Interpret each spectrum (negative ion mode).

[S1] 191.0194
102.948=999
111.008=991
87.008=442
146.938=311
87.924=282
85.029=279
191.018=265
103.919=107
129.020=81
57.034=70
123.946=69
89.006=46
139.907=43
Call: [M-H]- of C6H8O7, probably Citric acid, O=C(O)CC(O)(CC(=O)O)C(=O)O. Class: Carboxylic acids and derivatives. The spectrum may be mixed. Observed at 73 s. Collision energy 57.
Peaks: m/z 57.034 C3H5O- | m/z 85.029 C4H5O2- | m/z 87.008 C3H3O3- | m/z 111.008 C5H3O3- (loss of CH4O4) | m/z 129.020 C5H5O4- (loss of CH2O3) | m/z 191.018 C6H7O7- precursor
Possible structures for C6H8O7 [M-H]- (probability): Citric acid, O=C(O)CC(O)(CC(=O)O)C(=O)O: 87% | not listed: 13%

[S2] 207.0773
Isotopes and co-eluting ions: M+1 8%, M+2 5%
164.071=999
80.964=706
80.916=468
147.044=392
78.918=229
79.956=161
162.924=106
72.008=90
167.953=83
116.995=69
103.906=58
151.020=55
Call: [M-H]- of C10H12N2O3, probably N-carbamoylphenylalanine, NC(=O)NC(Cc1ccccc1)C(=O)O. Observed at 73 s. Collision energy 57.

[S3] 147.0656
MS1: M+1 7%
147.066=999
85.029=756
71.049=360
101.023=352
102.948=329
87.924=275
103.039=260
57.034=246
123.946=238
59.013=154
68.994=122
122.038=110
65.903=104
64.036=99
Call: Tentative composition C6H11O4-. Observed at 74 s. Collision energy 57.
Peaks: m/z 57.034 C3H5O- (loss of C3H6O3) | m/z 59.013 C2H3O2- (loss of C4H8O2) | m/z 71.049 C4H7O- (loss of C2H4O3) | m/z 85.029 C4H5O2- (loss of C2H6O2) | m/z 101.023 C4H5O3- (loss of C2H6O) | m/z 103.039 C4H7O3- (loss of C2H4O) | m/z 147.066 C6H11O4- precursor

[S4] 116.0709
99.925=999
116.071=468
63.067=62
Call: Composition C5H10NO2-; not identified further. This scan alone may not settle the call. The spectrum may be mixed. Observed at 75 s. Collision energy 57.

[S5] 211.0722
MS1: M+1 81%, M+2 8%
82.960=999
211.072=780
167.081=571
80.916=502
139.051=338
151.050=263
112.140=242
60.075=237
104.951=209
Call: Mass differences fit CO2 to 167.081, C2H4O2 to 151.050. No confident formula. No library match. Observed at 75 s. Collision energy 57.

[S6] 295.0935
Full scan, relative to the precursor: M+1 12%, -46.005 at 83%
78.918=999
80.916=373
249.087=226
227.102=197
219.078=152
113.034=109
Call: Tentative composition C13H15N2O6-. Observed at 75 s. Collision energy 57.

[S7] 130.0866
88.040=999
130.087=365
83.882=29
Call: Composition C6H12NO2-; not identified further. Class: Carboxylic acids and derivatives. This scan alone may not settle the call. The spectrum may be mixed. Observed at 76 s. Collision energy 57.
Peaks: m/z 88.040 C3H6NO2- (loss of C3H6) | m/z 130.087 C6H12NO2- precursor

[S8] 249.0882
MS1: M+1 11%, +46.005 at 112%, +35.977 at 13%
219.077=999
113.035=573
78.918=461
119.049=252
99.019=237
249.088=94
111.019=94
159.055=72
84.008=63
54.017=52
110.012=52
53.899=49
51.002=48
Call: [M-H]- of C12H14N2O4; probably Cyclo-(D-seryl-tyrosyl), O=C1NC(Cc2ccc(O)cc2)C(=O)NC1CO or a near isomer. Class: Carboxylic acids and derivatives. Observed at 76 s. Collision energy 57.
Peaks: m/z 84.008 C3H2NO2- | m/z 99.019 C3H3N2O2- | m/z 111.019 C4H3N2O2- | m/z 113.035 C4H5N2O2- | m/z 119.049 C8H7O- | m/z 159.055 C9H7N2O- (loss of C3H6O3) | m/z 219.077 C11H11N2O3- (loss of CH2O) | m/z 249.088 C12H13N2O4- precursor
Possible structures for C12H14N2O4 [M-H]- (probability): Cyclo-(D-seryl-tyrosyl), O=C1NC(Cc2ccc(O)cc2)C(=O)NC1CO: 75% | not listed: 25%

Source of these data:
Mass spectrometer: Thermo Q Exactive HF hybrid Orbitrap
Treatment: Trihexyphenidylhydrochloride
Dose: 20 µM
Material: bacterial growth medium
Medium: Brain Heart Infusion
Run type: medium control
Run details: sample source: bacterial growth media
Project: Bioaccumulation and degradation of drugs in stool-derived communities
